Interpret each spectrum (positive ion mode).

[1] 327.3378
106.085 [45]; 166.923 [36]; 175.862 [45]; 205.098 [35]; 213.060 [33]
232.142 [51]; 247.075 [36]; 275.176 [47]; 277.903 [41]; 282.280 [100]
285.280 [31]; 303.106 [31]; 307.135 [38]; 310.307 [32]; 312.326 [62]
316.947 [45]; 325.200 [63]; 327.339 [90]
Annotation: Tentative composition C20H43N2O+. Much of the strong signal is not assigned to this ion. Retention 545 s.

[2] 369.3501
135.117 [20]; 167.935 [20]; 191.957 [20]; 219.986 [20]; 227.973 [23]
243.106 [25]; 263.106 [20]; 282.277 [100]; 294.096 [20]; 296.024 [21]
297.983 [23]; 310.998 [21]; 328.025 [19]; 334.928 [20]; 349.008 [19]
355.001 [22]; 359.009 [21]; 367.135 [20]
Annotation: Tentative composition C22H45N2O2+. This scan alone may not settle the call. Much of the strong signal is not assigned to this ion. Retention 546 s.

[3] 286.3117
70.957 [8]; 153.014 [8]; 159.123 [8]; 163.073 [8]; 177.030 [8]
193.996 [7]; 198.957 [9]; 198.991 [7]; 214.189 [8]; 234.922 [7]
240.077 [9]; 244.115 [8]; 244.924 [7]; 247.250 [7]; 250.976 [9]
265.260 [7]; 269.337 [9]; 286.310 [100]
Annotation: Tentative composition C18H40NO+. This scan alone may not settle the call. Retention 547 s.

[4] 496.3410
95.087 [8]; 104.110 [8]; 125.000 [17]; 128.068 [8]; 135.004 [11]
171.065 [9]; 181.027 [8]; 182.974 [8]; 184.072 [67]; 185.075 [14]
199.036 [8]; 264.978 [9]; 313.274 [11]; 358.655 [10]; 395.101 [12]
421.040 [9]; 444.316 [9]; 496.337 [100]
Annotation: Tentative composition C24H51NO7P+. Retention 549 s.

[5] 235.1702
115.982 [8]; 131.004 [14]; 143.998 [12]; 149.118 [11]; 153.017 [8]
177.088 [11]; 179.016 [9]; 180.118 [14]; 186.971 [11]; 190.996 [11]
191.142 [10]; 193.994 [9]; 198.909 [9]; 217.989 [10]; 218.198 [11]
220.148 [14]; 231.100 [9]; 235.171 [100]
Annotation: Tentative composition C15H23O2+. This scan alone may not settle the call. Retention 553 s.

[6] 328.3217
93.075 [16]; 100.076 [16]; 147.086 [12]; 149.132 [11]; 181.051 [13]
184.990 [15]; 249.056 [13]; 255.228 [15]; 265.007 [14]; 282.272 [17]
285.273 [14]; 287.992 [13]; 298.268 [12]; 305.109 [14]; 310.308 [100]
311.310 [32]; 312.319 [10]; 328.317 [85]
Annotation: Composition C20H42NO2+; not identified further. Retention 560 s.

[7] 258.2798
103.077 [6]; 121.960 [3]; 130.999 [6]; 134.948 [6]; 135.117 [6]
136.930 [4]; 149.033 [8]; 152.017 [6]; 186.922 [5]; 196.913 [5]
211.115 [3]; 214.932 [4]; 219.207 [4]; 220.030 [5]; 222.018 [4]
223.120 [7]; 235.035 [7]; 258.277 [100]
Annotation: Tentative composition C16H36NO+. This scan alone may not settle the call. Retention 562 s.

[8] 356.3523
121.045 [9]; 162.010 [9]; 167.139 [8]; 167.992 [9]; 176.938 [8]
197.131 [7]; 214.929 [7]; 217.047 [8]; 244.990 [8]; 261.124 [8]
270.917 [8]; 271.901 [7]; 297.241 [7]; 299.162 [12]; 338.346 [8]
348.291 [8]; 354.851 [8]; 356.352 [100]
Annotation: Tentative composition C22H46NO2+. This scan alone may not settle the call. Retention 562 s.

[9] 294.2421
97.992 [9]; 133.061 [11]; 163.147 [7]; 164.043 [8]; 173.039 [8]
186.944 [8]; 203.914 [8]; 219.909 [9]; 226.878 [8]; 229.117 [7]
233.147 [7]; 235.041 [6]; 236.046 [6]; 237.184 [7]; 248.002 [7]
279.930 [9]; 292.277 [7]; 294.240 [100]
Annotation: Composition C16H33NNaO2+; not identified further. Another ion of the same compound would help confirm this. Retention 565 s.

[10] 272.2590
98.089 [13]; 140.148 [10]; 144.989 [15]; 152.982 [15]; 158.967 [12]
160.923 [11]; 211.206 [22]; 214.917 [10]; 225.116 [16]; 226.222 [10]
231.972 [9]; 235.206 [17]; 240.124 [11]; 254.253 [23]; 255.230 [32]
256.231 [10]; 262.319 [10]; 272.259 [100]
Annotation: Tentative composition C16H34NO2+. Retention 565 s.

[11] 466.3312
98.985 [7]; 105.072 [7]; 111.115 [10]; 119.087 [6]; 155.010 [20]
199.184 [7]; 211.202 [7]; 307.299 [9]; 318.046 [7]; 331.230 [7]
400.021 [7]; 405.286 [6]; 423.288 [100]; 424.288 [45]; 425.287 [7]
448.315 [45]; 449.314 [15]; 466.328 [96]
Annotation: Ion C23H49NO6P+, likely [M+H]+ of C23H48NO6P; structure open. Likely class: Glycerophospholipids. (p = 0.93). Retention 570 s.
Peak assignments: m/z 466.328 C23H49NO6P+ precursor | m/z 448.315 C23H47NO5P+ (H2O lost) | m/z 423.288 C21H44O6P+ (C2H5N lost) | m/z 307.299 C21H39O+ | m/z 155.010 C3H8O5P+ | m/z 119.087 C9H11+ | m/z 111.115 C8H15+ | m/z 98.985 H4O4P+

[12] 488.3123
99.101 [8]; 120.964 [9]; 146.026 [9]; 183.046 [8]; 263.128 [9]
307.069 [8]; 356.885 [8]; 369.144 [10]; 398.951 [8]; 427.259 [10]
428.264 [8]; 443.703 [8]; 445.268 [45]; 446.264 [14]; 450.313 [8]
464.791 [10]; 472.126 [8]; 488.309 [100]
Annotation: Tentatively the lipid LPE O-18:1 (C23H48NO6P, [M+Na]+). Retention 570 s.

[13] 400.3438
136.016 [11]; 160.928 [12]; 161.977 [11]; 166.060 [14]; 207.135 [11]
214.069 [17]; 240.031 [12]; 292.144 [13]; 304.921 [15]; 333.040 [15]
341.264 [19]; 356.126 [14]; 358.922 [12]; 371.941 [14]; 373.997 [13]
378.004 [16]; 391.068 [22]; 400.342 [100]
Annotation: Tentative composition C23H46NO4+. Much of the strong signal is not assigned to this ion. Retention 577 s.

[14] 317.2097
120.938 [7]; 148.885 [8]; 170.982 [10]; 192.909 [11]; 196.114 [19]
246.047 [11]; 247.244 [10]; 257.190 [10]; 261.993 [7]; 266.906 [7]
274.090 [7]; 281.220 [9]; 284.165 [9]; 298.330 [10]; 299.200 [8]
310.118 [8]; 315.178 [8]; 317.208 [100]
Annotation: Tentative composition C18H30NaO3+. Another ion of the same compound would help confirm this. Retention 579 s.

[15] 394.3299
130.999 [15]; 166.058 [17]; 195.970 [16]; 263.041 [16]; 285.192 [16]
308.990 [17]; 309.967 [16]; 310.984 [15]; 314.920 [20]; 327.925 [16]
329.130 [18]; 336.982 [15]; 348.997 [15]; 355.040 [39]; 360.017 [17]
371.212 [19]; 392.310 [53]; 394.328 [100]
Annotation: Tentative composition C22H45NNaO3+. Another ion of the same compound would help confirm this. Much of the strong signal is not assigned to this ion. Retention 584 s.

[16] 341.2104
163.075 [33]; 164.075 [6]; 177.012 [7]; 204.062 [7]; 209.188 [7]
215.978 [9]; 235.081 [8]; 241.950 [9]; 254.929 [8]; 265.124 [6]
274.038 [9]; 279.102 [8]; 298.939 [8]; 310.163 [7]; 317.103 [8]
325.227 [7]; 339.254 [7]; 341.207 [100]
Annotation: Tentative composition C22H29O3+. This scan alone may not settle the call. Retention 584 s.

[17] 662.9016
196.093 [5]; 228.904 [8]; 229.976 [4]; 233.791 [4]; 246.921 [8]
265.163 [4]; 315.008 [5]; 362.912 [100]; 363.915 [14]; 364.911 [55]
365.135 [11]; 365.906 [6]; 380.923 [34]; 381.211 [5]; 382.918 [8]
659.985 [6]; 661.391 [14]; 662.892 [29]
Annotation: Reads as inorganic or metal-containing ion. (p = 0.80). Retention 587 s.

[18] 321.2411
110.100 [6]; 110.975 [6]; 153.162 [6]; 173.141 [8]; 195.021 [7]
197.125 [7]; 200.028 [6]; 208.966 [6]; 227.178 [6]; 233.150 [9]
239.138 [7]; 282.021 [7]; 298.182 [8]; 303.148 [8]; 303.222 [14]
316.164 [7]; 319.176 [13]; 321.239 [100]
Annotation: Tentative composition C20H33O3+. This scan alone may not settle the call. Retention 591 s.

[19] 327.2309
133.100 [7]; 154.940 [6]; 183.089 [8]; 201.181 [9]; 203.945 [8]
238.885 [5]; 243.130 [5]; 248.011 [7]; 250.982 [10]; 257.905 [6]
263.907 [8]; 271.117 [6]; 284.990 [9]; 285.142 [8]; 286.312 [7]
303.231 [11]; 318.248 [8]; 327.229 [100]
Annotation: Composition C20H32NaO2+; not identified further. Another ion of the same compound would help confirm this. Retention 601 s.

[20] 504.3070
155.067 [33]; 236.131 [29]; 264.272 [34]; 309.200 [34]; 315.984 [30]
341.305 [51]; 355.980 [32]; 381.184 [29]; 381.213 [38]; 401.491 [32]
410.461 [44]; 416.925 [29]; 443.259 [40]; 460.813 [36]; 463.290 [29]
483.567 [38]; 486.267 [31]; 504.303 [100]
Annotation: Tentatively the lipid LPE 18:0 (C23H48NO7P, [M+Na]+). Retention 604 s.

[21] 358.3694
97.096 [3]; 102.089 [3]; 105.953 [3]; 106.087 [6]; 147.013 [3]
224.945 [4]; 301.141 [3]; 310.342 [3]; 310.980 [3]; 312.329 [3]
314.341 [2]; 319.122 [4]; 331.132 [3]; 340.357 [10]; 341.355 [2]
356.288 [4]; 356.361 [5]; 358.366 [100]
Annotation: Tentative composition C22H48NO2+. Retention 605 s.

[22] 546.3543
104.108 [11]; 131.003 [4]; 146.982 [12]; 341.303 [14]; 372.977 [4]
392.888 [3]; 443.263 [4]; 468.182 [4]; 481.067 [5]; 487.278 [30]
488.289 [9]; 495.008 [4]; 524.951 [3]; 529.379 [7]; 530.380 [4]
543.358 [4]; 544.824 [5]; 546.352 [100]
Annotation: Tentatively the lipid LPC 18:0 (C26H54NO7P, [M+Na]+). (p = 0.69). Retention 608 s.
Peak assignments: m/z 546.352 C26H54NNaO7P+ precursor | m/z 487.278 C23H45NaO7P+ (C3H9N lost) | m/z 341.303 C21H41O3+ | m/z 146.982 C2H5NaO4P+ | m/z 104.108 C5H14NO+

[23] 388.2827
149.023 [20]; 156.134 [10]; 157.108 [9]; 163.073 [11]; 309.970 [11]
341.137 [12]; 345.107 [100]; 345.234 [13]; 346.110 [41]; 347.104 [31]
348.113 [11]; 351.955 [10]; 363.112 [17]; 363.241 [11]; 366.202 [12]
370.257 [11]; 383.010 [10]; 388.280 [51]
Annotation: Tentative composition C22H39NNaO3+. Another ion of the same compound would help confirm this. Much of the strong signal is not assigned to this ion. Retention 608 s.

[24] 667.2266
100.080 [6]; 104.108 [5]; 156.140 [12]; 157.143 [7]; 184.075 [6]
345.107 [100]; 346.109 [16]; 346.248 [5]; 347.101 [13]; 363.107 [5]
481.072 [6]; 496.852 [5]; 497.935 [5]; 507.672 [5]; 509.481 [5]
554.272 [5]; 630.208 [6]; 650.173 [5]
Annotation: Low-mass fragments fit 156.140 C9H18NO+, 104.108 C5H14NO+. Retention 610 s.

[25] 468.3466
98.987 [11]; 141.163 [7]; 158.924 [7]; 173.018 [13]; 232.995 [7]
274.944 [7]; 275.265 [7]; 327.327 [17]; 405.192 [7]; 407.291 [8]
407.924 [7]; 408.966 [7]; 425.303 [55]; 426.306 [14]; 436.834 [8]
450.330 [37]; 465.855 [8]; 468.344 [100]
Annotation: Probably LPE O-18:0, C23H50NO6P, as [M+H]+. This scan alone may not settle the call. (p = 0.74). Retention 616 s.
Peak assignments: m/z 468.344 C23H51NO6P+ precursor | m/z 450.330 C23H49NO5P+ (H2O lost) | m/z 425.303 C21H46O6P+ (C2H5N lost) | m/z 407.291 C21H44O5P+ (C2H7NO lost) | m/z 327.327 C21H43O2+ | m/z 141.163 C10H21+

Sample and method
Source given for the study: mixed oral bacterial isolates
Acquired on: maXis
This injection: material: biofilm extract
Project: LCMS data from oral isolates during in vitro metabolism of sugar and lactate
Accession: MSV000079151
